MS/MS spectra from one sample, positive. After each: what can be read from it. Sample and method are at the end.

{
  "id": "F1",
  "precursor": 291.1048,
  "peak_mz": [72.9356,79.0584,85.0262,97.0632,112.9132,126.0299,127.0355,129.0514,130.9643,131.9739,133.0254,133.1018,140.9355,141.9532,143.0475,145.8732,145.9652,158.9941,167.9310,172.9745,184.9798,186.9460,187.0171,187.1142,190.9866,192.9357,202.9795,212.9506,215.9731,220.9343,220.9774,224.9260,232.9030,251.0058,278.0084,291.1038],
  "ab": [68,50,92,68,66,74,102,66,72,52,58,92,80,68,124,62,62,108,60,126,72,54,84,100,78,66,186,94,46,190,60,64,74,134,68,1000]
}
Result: Losses from the precursor: C6H10O5 to 129.0514. Low-mass fragments fit 133.1018 C10H13+. No confident formula. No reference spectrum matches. Observed at 104 s.

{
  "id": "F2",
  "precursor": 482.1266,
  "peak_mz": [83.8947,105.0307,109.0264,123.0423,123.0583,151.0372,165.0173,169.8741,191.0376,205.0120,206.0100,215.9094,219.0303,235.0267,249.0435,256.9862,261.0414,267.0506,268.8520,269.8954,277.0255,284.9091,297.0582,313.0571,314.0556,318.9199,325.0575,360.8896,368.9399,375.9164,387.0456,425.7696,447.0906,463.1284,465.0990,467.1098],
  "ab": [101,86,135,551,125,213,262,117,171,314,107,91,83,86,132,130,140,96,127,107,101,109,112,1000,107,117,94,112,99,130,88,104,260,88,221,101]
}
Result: Losses from the precursor: NH3 to 465.0990, H2O + NH3 to 447.0906. No confident formula. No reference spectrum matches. Observed at 110 s.

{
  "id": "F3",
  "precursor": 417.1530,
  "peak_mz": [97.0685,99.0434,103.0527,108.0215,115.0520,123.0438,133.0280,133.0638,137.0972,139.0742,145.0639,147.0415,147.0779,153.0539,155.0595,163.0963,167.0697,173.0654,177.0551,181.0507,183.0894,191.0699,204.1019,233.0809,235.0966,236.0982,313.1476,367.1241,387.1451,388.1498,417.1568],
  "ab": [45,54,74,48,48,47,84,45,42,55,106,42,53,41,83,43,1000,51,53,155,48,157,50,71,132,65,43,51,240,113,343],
  "ion": ["","C5H7O2+","","","","C7H7O2+","C8H5O2+","C9H9O+","","C8H11O2+","C10H9O+","","","C8H9O3+","","C7H15O4+","C9H11O3+","","C10H9O3+","","","C11H11O3+","","C13H13O4+","C13H15O4+","","","","C21H23O7+","","precursor"]
}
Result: Tentative composition C22H25O8+. Observed at 152 s.

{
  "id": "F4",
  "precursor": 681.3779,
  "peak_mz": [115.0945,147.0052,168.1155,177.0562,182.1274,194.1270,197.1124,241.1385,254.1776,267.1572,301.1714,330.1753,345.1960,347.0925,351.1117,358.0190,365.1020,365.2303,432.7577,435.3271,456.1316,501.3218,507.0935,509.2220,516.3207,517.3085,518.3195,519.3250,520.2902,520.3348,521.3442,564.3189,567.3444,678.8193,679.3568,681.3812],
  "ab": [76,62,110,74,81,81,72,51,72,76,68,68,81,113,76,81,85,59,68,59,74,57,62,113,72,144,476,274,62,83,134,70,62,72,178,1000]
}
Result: Tentative composition C34H58NaO12+. This scan alone may not settle the call. Observed at 159 s.

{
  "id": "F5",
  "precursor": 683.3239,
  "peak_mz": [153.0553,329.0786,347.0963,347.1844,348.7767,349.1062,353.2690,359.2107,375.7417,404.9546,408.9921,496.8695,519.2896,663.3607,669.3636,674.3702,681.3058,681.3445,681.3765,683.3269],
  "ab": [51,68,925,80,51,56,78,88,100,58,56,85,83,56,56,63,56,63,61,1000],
  "ion": ["C8H9O3+","","","","","","C21H37O4+","","","","","","C27H44NaO8+","","","","","","","precursor"]
}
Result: Tentative composition C32H52NaO14+. This scan alone may not settle the call. Observed at 179 s.

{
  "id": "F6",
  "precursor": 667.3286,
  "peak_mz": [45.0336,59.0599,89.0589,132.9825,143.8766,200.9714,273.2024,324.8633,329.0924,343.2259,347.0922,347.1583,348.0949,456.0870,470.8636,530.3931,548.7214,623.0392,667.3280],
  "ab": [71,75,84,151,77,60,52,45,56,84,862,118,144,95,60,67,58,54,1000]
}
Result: Low-mass fragments fit 89.0589 C4H9O2+, 59.0599 C2H7N2+, 45.0336 C2H5O+. No confident formula. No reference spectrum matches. Observed at 202 s.

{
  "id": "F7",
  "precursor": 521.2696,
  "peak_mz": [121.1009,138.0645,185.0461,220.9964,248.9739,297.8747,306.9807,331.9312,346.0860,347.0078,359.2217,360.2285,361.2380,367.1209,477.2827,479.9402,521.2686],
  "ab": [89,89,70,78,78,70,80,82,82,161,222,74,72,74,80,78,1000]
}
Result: Tentative composition C26H42NaO9+. Observed at 205 s.

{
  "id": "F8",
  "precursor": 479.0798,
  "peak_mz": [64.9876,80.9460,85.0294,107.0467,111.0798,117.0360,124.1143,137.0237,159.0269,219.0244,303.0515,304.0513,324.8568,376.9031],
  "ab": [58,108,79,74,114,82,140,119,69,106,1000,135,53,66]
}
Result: Losses from the precursor: C6H8O6 to 303.0515. Low-mass fragments fit 85.0294 C4H5O2+. No confident formula. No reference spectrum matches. Observed at 212 s.

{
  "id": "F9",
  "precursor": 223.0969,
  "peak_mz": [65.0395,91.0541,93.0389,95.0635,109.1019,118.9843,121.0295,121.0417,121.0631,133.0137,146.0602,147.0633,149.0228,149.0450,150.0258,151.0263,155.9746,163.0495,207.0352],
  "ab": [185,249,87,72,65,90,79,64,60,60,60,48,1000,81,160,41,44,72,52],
  "ion": ["C5H5+","C7H7+","","","C8H13+","","","","","","","","C8H5O3+","","","","","",""]
}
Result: Ion C12H15O4+, likely [M+H]+ of C12H14O4; structure open. Class: Benzene and substituted derivatives. Observed at 222 s.
Chance of each structure for C12H14O4 [M+H]+: Diethyl phthalate, CCOC(=O)c1ccccc1C(=O)OCC 0.39 | Monobutyl phthalate, CCCCOC(=O)c1ccccc1C(=O)O 0.14 | other 0.47

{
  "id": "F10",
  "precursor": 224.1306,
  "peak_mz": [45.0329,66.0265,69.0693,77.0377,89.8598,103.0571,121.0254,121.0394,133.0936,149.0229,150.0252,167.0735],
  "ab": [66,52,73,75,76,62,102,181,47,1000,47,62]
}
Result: Low-mass fragments fit 45.0329 C2H5O+. No confident formula. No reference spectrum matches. Observed at 224 s.

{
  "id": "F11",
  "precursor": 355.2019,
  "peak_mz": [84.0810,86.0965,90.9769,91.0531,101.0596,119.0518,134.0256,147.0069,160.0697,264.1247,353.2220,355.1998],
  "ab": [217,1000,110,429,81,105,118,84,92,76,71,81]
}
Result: Low-mass fragments fit 86.0965 C5H12N+, 84.0810 C5H10N+. No confident formula. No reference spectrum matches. Observed at 240 s.

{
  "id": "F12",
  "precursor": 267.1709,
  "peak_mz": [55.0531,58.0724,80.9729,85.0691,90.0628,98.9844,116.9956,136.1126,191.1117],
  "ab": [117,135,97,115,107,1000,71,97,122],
  "ion": ["C4H7+","","H2O3P+","","","H4O4P+","","",""]
}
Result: Ion C12H28O4P+, likely [M+H]+ of C12H27O4P; structure open. Class: Organic phosphoric acids and derivatives. Observed at 381 s.
Chance of each structure for C12H27O4P [M+H]+: Triisobutyl phosphate, CC(C)COP(=O)(OCC(C)C)OCC(C)C 0.12 | Tributyl phosphate, CCCCOP(=O)(OCCCC)OCCCC 0.06 | other 0.82

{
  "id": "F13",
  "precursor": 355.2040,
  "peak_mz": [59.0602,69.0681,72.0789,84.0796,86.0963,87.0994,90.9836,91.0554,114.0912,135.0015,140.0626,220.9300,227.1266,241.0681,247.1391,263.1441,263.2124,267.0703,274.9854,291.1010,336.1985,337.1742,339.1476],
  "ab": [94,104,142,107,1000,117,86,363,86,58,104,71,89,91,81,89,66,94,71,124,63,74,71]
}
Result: Low-mass fragments fit 86.0963 C5H12N+, 84.0796 C5H10N+, 59.0602 C2H7N2+. No confident formula. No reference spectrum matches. Observed at 603 s.

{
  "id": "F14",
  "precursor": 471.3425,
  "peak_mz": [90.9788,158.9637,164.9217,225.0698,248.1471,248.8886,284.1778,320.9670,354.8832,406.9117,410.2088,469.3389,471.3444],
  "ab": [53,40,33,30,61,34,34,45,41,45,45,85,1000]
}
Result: Tentative composition C30H47O4+. This scan alone may not settle the call. Observed at 633 s.

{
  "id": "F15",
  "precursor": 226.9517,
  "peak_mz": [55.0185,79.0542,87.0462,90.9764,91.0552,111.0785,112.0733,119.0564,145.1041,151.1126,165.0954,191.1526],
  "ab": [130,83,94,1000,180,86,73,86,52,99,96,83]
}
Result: No confident formula. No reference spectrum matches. Observed at 758 s.

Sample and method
Species: Nepenthes x ventrata
Acquired on: Bruker Daltonics maXis series
Study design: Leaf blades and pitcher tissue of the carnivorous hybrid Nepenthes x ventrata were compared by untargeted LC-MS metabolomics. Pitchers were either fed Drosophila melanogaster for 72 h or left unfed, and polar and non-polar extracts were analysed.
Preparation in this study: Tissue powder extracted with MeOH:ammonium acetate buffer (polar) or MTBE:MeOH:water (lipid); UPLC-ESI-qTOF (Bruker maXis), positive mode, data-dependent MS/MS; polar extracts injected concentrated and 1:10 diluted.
Sample metadata: time: 72 h; method: diluted 1:10 injection, positive mode; treatment: untreated (no prey); material: leaf blade; extract: non-polar (MTBE)
Title: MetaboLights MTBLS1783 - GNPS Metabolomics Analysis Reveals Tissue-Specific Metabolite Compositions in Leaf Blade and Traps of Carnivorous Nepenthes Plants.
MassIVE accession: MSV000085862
